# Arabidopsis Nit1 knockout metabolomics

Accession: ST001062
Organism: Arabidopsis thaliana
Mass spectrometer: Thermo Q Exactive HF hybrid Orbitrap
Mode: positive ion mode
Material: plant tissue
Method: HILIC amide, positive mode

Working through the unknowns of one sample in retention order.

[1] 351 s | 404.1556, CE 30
mz:85.028 int:6 <C4H5O2+>; mz:100.024 int:3; mz:145.051 int:3; mz:147.044 int:3; mz:175.040 int:19 <C10H7O3+>; mz:180.086 int:3; mz:207.066 int:100 <C11H11O4+>; mz:225.076 int:42 <C11H13O5+>; mz:291.252 int:3; mz:362.315 int:3
Call: Tentatively Sinapic acid O-glucoside, COc1cc(C=CC(=O)O)cc(OC)c1OC1OC(CO)C(O)C(O)C1O or a related isomer (C17H22O10, [M+NH4]+). Likely class: Organooxygen compounds.
Chance of each structure for C17H22O10 [M+NH4]+: Sinapic acid O-glucoside, COc1cc(C=CC(=O)O)cc(OC)c1OC1OC(CO)C(O)C(O)C1O 0.26; Sinapoylhexoside, COc1cc(C=CC(=O)OC2OC(CO)C(O)C(O)C2O)cc(OC)c1O 0.26; other 0.48

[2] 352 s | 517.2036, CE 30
mz:85.029 int:7 <C4H5O2+>; mz:97.029 int:3; mz:130.065 int:100 <C9H8N+>; mz:146.060 int:8 <C9H8NO+>; mz:158.060 int:4; mz:160.076 int:14 <C10H10NO+>; mz:174.056 int:5 <C10H8NO2+>; mz:176.071 int:4; mz:242.081 int:4; mz:260.093 int:3; mz:262.108 int:3; mz:274.107 int:3; mz:292.118 int:3; mz:306.098 int:8 <C15H16NO6+>; mz:307.105 int:35 <C15H17NO6+•>; mz:338.124 int:24 <C16H20NO7+>; mz:469.158 int:9
Call: Tentatively O=C(O)Cc1cn(C2OC(CO)C(O)C(O)C2OC2OC(CO)C(O)C(O)C2O)c2ccccc12 or a related isomer (C22H29NO12, [M+NH4]+).

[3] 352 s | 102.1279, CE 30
mz:56.050 int:3; mz:58.065 int:8 <C3H8N+>; mz:60.045 int:2; mz:72.081 int:3 <C4H10N+>; mz:74.097 int:17 <C4H12N+>; mz:84.044 int:1; mz:84.081 int:2; mz:85.028 int:2; mz:102.128 int:100 <precursor>
Call: Tentatively Triethylamine, CCN(CC)CC (C6H15N, [M+H]+).
Chance of each structure for C6H15N [M+H]+: Triethylamine, CCN(CC)CC 0.52; other 0.48

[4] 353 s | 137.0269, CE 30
mz:55.018 int:100 <C3H3O+>; mz:59.024 int:12; mz:65.006 int:16 <CH5OS+>; mz:73.029 int:87 <C3H5O2+>; mz:119.016 int:45 <C4H7O2S+>
Call: [M+H]+ of C4H8O3S, probably 3-methylsulfinylpropanoic acid, C[S+]([O-])CCC(=O)O.
Chance of each structure for C4H8O3S [M+H]+: 3-methylsulfinylpropanoic acid, C[S+]([O-])CCC(=O)O 0.72; other 0.28

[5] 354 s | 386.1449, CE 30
mz:59.061 int:27; mz:60.056 int:33; mz:62.943 int:6; mz:69.070 int:8 <C5H9+>; mz:115.076 int:100 <C6H11O2+>; mz:189.112 int:60 <C9H17O4+>; mz:207.065 int:8 <C11H11O4+>; mz:218.203 int:24; mz:265.107 int:6 <C14H17O5+>
Call: Ion formula probably C17H24NO9+. This scan alone may not settle the call.

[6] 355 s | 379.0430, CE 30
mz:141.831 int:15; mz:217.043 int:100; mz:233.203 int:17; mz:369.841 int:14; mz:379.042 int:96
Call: Ion formula C15H16KO9+; adduct and structure open. Another ion of the same compound would help confirm this.

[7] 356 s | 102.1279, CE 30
mz:56.050 int:3; mz:58.065 int:8 <C3H8N+>; mz:60.045 int:1; mz:60.081 int:1; mz:72.081 int:3 <C4H10N+>; mz:74.024 int:1; mz:74.060 int:1; mz:74.097 int:18 <C4H12N+>; mz:84.081 int:1; mz:85.029 int:1; mz:102.128 int:100 <precursor>
Call: Tentatively Triethylamine, CCN(CC)CC (C6H15N, [M+H]+).
Chance of each structure for C6H15N [M+H]+: Triethylamine, CCN(CC)CC 0.52; other 0.48

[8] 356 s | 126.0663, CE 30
mz:76.974 int:1; mz:108.045 int:1; mz:109.040 int:12 <C5H5N2O+>; mz:126.066 int:100 <precursor>
Call: C5H8N3O+; most likely C5H7N3O as [M+H]+. No structure assigned.
Chance of each structure for C5H7N3O [M+H]+: 2-methoxypyrimidin-4-amine, COc1nccc(N)n1 0.14; other 0.86

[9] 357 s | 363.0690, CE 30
mz:99.044 int:2; mz:119.049 int:4 <C8H7O+>; mz:147.044 int:9 <C9H7O2+>; mz:157.011 int:79 <C4H6NaO5+>; mz:175.039 int:45 <C10H7O3+>; mz:207.065 int:97 <C11H11O4+>; mz:229.047 int:100 <C11H10NaO4+>; mz:247.059 int:4; mz:247.093 int:3; mz:363.068 int:16 <precursor>
Call: Tentatively Sinapoyl malate, COc1cc(C=CC(=O)OC(CC(=O)O)C(=O)O)cc(OC)c1O (C15H16O9, [M+Na]+).
Chance of each structure for C15H16O9 [M+Na]+: Sinapoyl malate, COc1cc(C=CC(=O)OC(CC(=O)O)C(=O)O)cc(OC)c1O 0.68; other 0.32

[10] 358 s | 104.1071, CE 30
mz:58.065 int:6 <C3H8N+>; mz:60.081 int:27 <C3H10N+>; mz:62.929 int:20; mz:86.060 int:1; mz:86.097 int:1 <C5H12N+>; mz:104.107 int:100 <precursor>
Call: Likely Choline, C[N+](C)(C)CCO or a close isomer (C5H14NO, [M]+).
Chance of each structure for C5H14NO [M]+: Choline, C[N+](C)(C)CCO 0.46; other 0.54

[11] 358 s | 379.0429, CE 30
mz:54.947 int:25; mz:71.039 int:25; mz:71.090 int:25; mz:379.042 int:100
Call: Ion formula C15H16KO9+; adduct and structure open. Another ion of the same compound would help confirm this.

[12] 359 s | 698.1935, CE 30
mz:147.044 int:2; mz:175.039 int:17 <C10H7O3+>; mz:207.065 int:100 <C11H11O4+>
Call: C30H36NO18+; most likely C30H32O18 as [M+NH4]+. No structure assigned.

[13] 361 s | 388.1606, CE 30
mz:69.034 int:8 <C4H5O+>; mz:73.029 int:2; mz:81.034 int:5 <C5H5O+>; mz:85.028 int:48 <C4H5O2+>; mz:87.008 int:10 <C3H3O3+>; mz:97.029 int:12 <C5H5O2+>; mz:99.044 int:6 <C5H7O2+>; mz:105.018 int:43 <C3H5O4+>; mz:109.029 int:16 <C6H5O2+>; mz:127.039 int:47 <C6H7O3+>; mz:130.065 int:100; mz:144.081 int:5; mz:145.050 int:24 <C6H9O4+>; mz:159.029 int:9 <C6H7O5+>; mz:189.040 int:4; mz:191.034 int:33 <C10H7O4+>; mz:209.044 int:14 <C10H9O5+>; mz:213.039 int:2; mz:213.120 int:6; mz:213.146 int:6; mz:231.050 int:16 <C9H11O7+>; mz:245.108 int:15; mz:249.061 int:6 <C9H13O8+>; mz:256.100 int:5; mz:257.107 int:56; mz:257.137 int:2; mz:259.124 int:18; mz:271.123 int:57
Call: Ion formula probably C17H26NO9+.

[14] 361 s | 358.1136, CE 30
mz:119.049 int:4; mz:147.044 int:7 <C9H7O2+>; mz:175.039 int:31 <C10H7O3+>; mz:207.065 int:100 <C11H11O4+>
Call: Tentatively Sinapoyl malate, COc1cc(C=CC(=O)OC(CC(=O)O)C(=O)O)cc(OC)c1O (C15H16O9, [M+NH4]+).
Chance of each structure for C15H16O9 [M+NH4]+: Sinapoyl malate, COc1cc(C=CC(=O)OC(CC(=O)O)C(=O)O)cc(OC)c1O 0.55; other 0.45

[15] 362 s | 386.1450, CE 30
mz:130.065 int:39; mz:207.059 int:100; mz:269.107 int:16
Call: Ion formula probably C17H24NO9+. Another ion of the same compound would help confirm this.

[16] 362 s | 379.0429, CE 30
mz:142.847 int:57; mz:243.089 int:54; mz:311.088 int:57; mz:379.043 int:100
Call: Ion formula C15H16KO9+; adduct and structure open. Another ion of the same compound would help confirm this.
